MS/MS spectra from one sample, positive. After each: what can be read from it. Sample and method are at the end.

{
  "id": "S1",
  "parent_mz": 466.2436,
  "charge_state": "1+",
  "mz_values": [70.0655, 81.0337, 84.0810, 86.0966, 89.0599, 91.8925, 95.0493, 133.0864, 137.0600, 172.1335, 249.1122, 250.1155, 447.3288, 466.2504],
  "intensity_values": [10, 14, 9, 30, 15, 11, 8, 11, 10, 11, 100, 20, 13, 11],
  "ion": ["", "C5H5O+", "", "", "C4H9O2+", "", "C6H7O+", "C6H13O3+", "C8H9O2+", "C9H18NO2+", "C14H17O4+", "", "", ""]
}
Best ion formula, uncertain: C24H36NO8+. This scan alone may not settle the call. Estimated probability 0.81. Eluted at 171 s.

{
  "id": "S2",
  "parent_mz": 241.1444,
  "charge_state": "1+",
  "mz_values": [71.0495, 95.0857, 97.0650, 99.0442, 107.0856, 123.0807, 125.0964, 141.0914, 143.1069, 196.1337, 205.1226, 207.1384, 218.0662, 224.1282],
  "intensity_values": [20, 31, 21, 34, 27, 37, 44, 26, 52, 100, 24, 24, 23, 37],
  "ion": ["C4H7O+", "C7H11+", "C6H9O+", "C5H7O2+", "C8H11+", "C8H11O+", "C8H13O+", "C8H13O2+", "C8H15O2+ loss of C5H6O2", "", "C13H17O2+ loss of 2 H2O", "", "", ""]
}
Likely formula C13H20O4 ([M+H]+, ion C13H21O4+). This scan alone may not settle the call. Estimated probability 0.76. Eluted at 179 s.

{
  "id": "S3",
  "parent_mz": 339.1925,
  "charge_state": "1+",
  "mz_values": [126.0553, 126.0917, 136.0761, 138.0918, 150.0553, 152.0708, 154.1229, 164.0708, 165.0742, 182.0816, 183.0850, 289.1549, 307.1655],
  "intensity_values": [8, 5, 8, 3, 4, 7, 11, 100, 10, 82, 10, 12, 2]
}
Small ions: 154.1229 C9H16NO+, 152.0708 C8H10NO2+, 136.0761 C8H10NO+, 126.0917 C7H12NO+, 126.0553 C6H8NO2+. Ranked ion formulas (unconfirmed): C17H27N2O5+ (score 0.13, explains 86%). Eluted at 184 s.

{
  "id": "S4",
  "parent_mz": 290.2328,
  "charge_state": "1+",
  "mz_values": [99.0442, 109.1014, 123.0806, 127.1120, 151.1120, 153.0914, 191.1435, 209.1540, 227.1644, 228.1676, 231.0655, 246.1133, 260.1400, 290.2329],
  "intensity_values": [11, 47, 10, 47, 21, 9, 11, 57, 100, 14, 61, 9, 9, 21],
  "ion": ["C5H7O2+", "C8H13+", "C8H11O+", "C8H15O+", "C10H15O+", "C9H13O2+", "C13H19O+ loss of C2H13NO3", "C13H21O2+ loss of C2H11NO2", "C13H23O3+ loss of C2H9NO", "", "", "", "", "precursor"]
}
Likely formula C15H28O4 ([M+NH4]+, ion C15H32NO4+). Estimated probability 0.82. Eluted at 170 s.

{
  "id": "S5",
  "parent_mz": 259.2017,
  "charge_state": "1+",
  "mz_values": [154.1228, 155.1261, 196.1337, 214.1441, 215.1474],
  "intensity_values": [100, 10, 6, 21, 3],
  "ion": ["C9H16NO+", "", "C11H18NO2+ loss of C2H9NO", "C11H20NO3+ loss of C2H7N", ""]
}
Best ion formula, uncertain: C13H27N2O3+. Class: Carboxylic acids and derivatives. Estimated probability 0.83. Eluted at 177 s.
Chance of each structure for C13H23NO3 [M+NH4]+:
2-[1-[(butanoylamino)methyl]cyclohexyl]acetic acid, CCCC(=O)NCC1(CC(=O)O)CCCCC1 0.49
2-[1-[(2-methylpropanoylamino)methyl]cyclohexyl]acetic acid, CC(C)C(=O)NCC1(CC(=O)O)CCCCC1 0.03
none of these 0.48

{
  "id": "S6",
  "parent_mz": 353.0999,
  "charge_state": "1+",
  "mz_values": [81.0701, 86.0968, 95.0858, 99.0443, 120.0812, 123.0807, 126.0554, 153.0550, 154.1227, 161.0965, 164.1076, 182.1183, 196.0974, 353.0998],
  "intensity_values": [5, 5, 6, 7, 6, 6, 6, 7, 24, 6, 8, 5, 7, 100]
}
Small ions: 164.1076 C10H14NO+, 154.1227 C9H16NO+, 153.0550 C8H9O3+, 126.0554 C6H8NO2+, 123.0807 C8H11O+, 120.0812 C8H10N+, 99.0443 C5H7O2+, 95.0858 C7H11+, 86.0968 C5H12N+, 81.0701 C6H9+. Commonly read as 120.0812 (phenylalanine immonium), 86.0968 (leucine or isoleucine immonium), though other structures fit. Eluted at 191 s.

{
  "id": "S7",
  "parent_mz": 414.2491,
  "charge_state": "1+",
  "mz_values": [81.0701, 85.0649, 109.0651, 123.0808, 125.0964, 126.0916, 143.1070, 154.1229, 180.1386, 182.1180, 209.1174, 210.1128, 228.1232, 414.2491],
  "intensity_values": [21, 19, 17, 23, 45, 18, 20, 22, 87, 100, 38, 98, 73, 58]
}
Ranked ion formulas (unconfirmed): C21H36NO7+ (score 0.88, explains 100%). Assuming C21H36NO7+: fragment formulas: 228.1232 C11H18NO4+, 210.1128 C11H16NO3+, 209.1174 C12H17O3+, 182.1180 C10H16NO2+, 180.1386 C11H18NO+, 154.1229 C9H16NO+, 143.1070 C8H15O2+, 125.0964 C8H13O+, 123.0808 C8H11O+, 109.0651 C7H9O+, 85.0649 C5H9O+, 81.0701 C6H9+. Eluted at 197 s.

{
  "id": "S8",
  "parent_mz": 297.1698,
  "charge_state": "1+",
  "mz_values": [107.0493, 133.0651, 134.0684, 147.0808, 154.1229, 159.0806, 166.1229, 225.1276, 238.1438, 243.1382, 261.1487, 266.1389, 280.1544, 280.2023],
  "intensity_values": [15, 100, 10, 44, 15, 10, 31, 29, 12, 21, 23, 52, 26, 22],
  "ion": ["C7H7O+", "C9H9O+", "", "C10H11O+", "", "C11H11O+", "", "C16H17O+ loss of H8O4", "", "C16H19O2+ loss of 3 H2O", "C16H21O3+ loss of 2 H2O", "", "", ""]
}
The ion is C16H25O5+. This scan alone may not settle the call. Estimated probability 0.94. Eluted at 187 s.

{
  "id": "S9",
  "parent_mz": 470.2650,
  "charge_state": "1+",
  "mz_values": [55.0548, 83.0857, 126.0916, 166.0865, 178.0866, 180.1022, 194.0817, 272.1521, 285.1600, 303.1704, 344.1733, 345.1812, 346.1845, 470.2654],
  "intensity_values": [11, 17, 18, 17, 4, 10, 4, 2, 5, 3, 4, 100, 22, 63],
  "ion": ["C4H7+", "C6H11+", "C7H12NO+", "C9H12NO2+", "C10H12NO2+", "C10H14NO2+", "", "", "C17H21N2O2+", "", "", "C19H25N2O4+", "", "precursor"]
}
Best ion formula, uncertain: C26H36N3O5+. Possibly formed in the source. Estimated probability 0.87. Eluted at 197 s.

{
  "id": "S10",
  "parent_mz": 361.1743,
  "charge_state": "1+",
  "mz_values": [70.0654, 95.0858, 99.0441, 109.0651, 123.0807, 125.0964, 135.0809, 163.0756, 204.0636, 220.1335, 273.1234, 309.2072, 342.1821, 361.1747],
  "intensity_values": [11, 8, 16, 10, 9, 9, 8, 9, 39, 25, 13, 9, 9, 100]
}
Small ions: 135.0809 C9H11O+, 125.0964 C8H13O+, 123.0807 C8H11O+, 109.0651 C7H9O+, 99.0441 C5H7O2+, 95.0858 C7H11+, 70.0654 C4H8N+. Commonly read as 70.0654 (proline immonium), though other structures fit. Eluted at 186 s.

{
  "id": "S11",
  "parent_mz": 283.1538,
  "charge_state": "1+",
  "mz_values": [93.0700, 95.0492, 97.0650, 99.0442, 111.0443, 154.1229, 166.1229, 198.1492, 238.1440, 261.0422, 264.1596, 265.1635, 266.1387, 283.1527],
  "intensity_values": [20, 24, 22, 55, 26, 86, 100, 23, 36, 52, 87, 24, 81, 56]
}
Small ions: 166.1229 C10H16NO+, 154.1229 C9H16NO+, 111.0443 C6H7O2+, 99.0442 C5H7O2+, 97.0650 C6H9O+, 95.0492 C6H7O+, 93.0700 C7H9+. Eluted at 187 s.

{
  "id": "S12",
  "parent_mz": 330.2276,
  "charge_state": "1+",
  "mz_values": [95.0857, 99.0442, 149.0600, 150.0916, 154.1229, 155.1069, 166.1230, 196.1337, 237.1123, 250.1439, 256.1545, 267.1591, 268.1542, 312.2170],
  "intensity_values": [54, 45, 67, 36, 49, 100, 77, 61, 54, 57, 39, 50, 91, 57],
  "ion": ["C7H11+", "C5H7O2+", "C9H9O2+", "C9H12NO+", "C9H16NO+", "C9H15O2+", "C10H16NO+", "C11H18NO2+", "", "C14H20NO3+ loss of C3H12O2", "C13H22NO4+ loss of C4H10O", "C15H23O4+ loss of C2H9NO", "C14H22NO4+ loss of C3H10O", "C17H30NO4+ loss of H2O"]
}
The ion is C17H32NO5+. This scan alone may not settle the call. Estimated probability 0.98. Eluted at 184 s.

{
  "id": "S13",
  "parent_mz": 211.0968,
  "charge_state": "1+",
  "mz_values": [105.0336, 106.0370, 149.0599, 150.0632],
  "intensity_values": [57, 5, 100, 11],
  "ion": ["C7H5O+", "", "C9H9O2+ loss of C2H6O2", ""]
}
Tentatively 2-(2-Hydroxyethoxy)ethyl benzoate, O=C(OCCOCCO)c1ccccc1 or a related isomer (C11H14O4, [M+H]+). Class: Benzene and substituted derivatives. Estimated probability 0.52. Eluted at 194 s.
Chance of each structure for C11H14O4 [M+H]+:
2-(2-Hydroxyethoxy)ethyl benzoate, O=C(OCCOCCO)c1ccccc1 0.44
none of these 0.56

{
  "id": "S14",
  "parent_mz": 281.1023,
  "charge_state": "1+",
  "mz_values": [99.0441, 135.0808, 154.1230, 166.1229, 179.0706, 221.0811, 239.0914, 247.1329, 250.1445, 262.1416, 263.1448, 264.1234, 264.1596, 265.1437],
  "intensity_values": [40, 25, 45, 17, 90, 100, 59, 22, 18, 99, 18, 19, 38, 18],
  "ion": ["C5H7O2+", "C9H11O+", "", "", "C10H11O3+", "C12H13O4+ loss of C2H4O2", "C12H15O5+ loss of C2H2O", "", "", "", "", "", "", ""]
}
Best ion formula, uncertain: C14H17O6+. Estimated probability 0.84. Eluted at 199 s.
Chance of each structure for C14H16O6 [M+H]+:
CC(=O)OCC1=C(COC(C)=O)C(=O)C(C)=C(C)C1=O 0.14
COc1c(C)c(OC)c2c(c1OC(C)=O)C(C)OC2=O 0.05
none of these 0.81

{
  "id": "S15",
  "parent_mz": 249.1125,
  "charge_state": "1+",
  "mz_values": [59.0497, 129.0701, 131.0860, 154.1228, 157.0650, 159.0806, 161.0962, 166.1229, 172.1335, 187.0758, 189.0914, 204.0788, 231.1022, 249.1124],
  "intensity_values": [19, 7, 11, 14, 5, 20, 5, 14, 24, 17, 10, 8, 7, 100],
  "ion": ["C3H7O+", "C10H9+", "C10H11+", "", "C11H9O+ loss of C3H8O3", "C11H11O+ loss of C3H6O3", "C11H13O+ loss of C3H4O3", "", "", "C12H11O2+ loss of C2H6O2", "C12H13O2+ loss of C2H4O2", "C12H12O3+•", "C14H15O3+ loss of H2O", "precursor"]
}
The ion is C14H17O4+. Estimated probability 1.00. Eluted at 170 s.

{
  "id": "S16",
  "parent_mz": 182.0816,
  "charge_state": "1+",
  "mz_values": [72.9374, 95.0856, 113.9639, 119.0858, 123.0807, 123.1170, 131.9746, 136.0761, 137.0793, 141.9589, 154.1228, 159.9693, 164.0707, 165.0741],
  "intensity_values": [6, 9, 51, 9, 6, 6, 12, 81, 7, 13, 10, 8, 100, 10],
  "ion": ["", "C7H11+ loss of C2HNO3", "", "", "C8H11O+ loss of CHNO2", "", "", "C8H10NO+ loss of CH2O2", "", "", "", "", "C9H10NO2+ loss of H2O", ""]
}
Likely formula C9H11NO3 ([M+H]+, ion C9H12NO3+). Estimated probability 0.89. Eluted at 175 s.

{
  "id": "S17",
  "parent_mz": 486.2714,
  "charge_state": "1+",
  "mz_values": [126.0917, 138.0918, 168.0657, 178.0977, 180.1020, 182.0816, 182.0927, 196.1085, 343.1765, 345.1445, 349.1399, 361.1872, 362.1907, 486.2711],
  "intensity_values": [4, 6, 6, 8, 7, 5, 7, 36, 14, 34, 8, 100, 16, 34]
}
Small ions: 168.0657 C8H10NO3+, 138.0918 C8H12NO+. Eluted at 194 s.

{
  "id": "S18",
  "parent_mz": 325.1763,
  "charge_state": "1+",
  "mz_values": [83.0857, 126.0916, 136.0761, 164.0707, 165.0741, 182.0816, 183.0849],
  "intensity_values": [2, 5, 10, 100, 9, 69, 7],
  "ion": ["", "C7H12NO+", "C8H10NO+", "C9H10NO2+", "", "C9H12NO3+", ""]
}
Best ion formula, uncertain: C16H25N2O5+. This ion alone may not settle the call. Estimated probability 0.72. Eluted at 174 s.

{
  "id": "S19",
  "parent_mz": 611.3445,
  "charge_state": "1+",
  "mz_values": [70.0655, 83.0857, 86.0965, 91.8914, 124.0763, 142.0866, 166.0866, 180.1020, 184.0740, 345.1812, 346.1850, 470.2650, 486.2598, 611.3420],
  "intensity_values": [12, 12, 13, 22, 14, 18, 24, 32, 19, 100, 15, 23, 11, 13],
  "ion": ["C4H8N+", "C6H11+", "C5H12N+", "", "C7H10NO+", "C7H12NO2+", "C9H12NO2+", "C10H14NO2+", "", "C19H25N2O4+", "", "C26H36N3O5+", "C26H36N3O6+", "precursor"]
}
Likely formula C33H46N4O7 ([M+H]+, ion C33H47N4O7+). Class: Tetrapyrroles and derivatives. This scan alone may not settle the call. Estimated probability 0.89. Eluted at 189 s.

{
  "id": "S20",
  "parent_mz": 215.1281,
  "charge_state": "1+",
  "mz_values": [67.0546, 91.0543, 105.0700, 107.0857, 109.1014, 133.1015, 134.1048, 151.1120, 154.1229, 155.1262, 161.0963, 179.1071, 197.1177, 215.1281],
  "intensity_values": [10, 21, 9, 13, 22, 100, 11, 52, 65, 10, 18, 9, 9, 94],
  "ion": ["C5H7+", "C7H7+", "C8H9+", "C8H11+", "C8H13+", "C10H13+ loss of CH6O4", "", "C10H15O+ loss of CH2O2 + H2O", "", "", "C11H13O+ loss of 3 H2O", "C11H15O2+ loss of 2 H2O", "C11H17O3+ loss of H2O", "precursor"]
}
Likely formula C11H18O4 ([M+H]+, ion C11H19O4+). Estimated probability 0.86. Eluted at 199 s.

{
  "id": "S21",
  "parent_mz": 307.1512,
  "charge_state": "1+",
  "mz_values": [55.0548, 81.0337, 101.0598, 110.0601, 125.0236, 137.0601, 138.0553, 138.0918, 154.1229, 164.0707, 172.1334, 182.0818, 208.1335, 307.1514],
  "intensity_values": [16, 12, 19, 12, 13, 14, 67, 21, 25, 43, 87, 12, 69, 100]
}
Best ion formula, uncertain: C15H24NaO5+. This scan alone may not settle the call. Much of the strong signal is not assigned to this ion. Eluted at 169 s.

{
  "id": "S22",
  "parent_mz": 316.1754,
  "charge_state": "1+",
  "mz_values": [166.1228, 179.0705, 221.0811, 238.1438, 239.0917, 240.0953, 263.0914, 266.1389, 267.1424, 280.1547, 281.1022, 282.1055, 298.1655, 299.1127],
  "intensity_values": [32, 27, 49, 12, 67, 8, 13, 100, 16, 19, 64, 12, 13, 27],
  "ion": ["C10H16NO+", "", "C12H13O4+ loss of C3H13NO2", "C13H20NO3+ loss of C2H6O3", "C12H15O5+ loss of C3H11NO", "", "", "C14H20NO4+ loss of CH6O2", "", "C15H22NO4+ loss of 2 H2O", "", "", "C15H24NO5+ loss of H2O", ""]
}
Best ion formula, uncertain: C15H26NO6+. Estimated probability 0.77. Eluted at 197 s.

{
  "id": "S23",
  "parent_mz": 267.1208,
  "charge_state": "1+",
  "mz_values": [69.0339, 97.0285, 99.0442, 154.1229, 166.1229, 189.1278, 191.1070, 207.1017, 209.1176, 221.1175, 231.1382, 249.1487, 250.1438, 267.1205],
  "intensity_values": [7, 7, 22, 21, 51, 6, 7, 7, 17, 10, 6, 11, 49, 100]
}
Best ion formula, uncertain: C12H20NaO5+. This scan alone may not settle the call. Eluted at 187 s.

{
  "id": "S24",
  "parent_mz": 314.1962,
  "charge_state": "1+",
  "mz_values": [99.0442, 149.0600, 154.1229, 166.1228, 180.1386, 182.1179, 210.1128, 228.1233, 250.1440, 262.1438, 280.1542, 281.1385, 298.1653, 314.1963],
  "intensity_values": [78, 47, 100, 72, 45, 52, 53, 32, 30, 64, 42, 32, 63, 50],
  "ion": ["C5H7O2+", "C9H9O2+", "C9H16NO+", "C10H16NO+", "C11H18NO+", "C10H16NO2+", "C11H16NO3+", "C11H18NO4+ loss of C5H10O", "C14H20NO3+ loss of C2H8O2", "C15H20NO3+ loss of CH8O2", "C15H22NO4+ loss of CH6O", "", "C15H24NO5+ loss of CH4", "precursor"]
}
Best ion formula, uncertain: C16H28NO5+. Estimated probability 0.83. Eluted at 175 s.

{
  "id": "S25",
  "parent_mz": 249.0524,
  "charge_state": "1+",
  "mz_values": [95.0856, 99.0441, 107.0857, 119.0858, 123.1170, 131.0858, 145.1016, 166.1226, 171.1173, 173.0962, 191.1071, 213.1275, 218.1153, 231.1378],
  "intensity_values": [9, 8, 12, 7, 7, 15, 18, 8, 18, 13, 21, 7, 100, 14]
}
Best ion formula, uncertain: C11H14KO4+. This scan alone may not settle the call. Eluted at 195 s.

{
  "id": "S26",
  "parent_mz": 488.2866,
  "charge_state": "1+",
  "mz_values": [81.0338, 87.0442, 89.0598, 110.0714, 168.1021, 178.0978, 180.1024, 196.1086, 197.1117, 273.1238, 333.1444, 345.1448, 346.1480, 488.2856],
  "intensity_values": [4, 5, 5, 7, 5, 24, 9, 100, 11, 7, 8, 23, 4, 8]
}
Small ions: 110.0714 C5H8N3+, 89.0598 C4H9O2+, 87.0442 C4H7O2+. Eluted at 198 s.

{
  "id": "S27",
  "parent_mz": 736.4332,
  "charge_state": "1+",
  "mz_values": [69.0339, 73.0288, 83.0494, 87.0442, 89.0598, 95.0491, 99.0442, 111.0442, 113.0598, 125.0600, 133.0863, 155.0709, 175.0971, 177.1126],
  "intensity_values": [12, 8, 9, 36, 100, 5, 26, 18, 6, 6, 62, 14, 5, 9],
  "ion": ["C4H5O+", "C3H5O2+", "C5H7O+", "C4H7O2+", "C4H9O2+", "C6H7O+", "C5H7O2+", "C6H7O2+", "C6H9O2+", "C7H9O2+", "C6H13O3+", "C8H11O3+", "C8H15O4+", "C8H17O4+"]
}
Likely formula C32H62O17 ([M+NH4]+, ion C32H66NO17+). Estimated probability 0.86. Eluted at 173 s.
Chance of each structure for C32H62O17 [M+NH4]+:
OCCOCCOCCOCCOCCOCCOCCOC1COC2C(OCCOCCOCCOCCOCCOCCO)COC12 (in silico) 0.12
none of these 0.88

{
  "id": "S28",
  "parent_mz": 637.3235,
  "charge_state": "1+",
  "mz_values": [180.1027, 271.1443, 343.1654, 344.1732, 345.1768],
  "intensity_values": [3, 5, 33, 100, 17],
  "ion": ["", "C16H19N2O2+", "C19H23N2O4+", "C19H24N2O4+•", ""]
}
Best ion formula, uncertain: C34H45N4O8+. This ion alone may not settle the call. Estimated probability 0.76. Eluted at 192 s.

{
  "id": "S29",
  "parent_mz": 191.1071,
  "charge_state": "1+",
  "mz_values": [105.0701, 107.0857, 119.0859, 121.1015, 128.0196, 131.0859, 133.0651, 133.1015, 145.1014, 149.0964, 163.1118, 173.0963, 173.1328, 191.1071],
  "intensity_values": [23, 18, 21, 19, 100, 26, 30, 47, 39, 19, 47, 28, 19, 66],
  "ion": ["C8H9+ loss of C4H6O2", "C8H11+ loss of C4H4O2", "C9H11+ loss of C3H4O2", "C9H13+ loss of C3H2O2", "", "C10H11+ loss of C2H4O2", "C9H9O+ loss of C3H6O", "C10H13+ loss of C2H2O2", "C11H13+ loss of CH2O2", "C10H13O+ loss of C2H2O", "C11H15O+ loss of CO", "C12H13O+ loss of H2O", "", "precursor"]
}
The ion is C12H15O2+. Possibly formed in the source. Estimated probability 1.00. Eluted at 196 s.

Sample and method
Organism or sample type: Homo sapiens
Acquired on: Q Exactive
Study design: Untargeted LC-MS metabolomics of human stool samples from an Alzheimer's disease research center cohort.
Material: stool
Title: U19 Stanford ADRC Samples
Tags: metabolomics, stool samples
MassIVE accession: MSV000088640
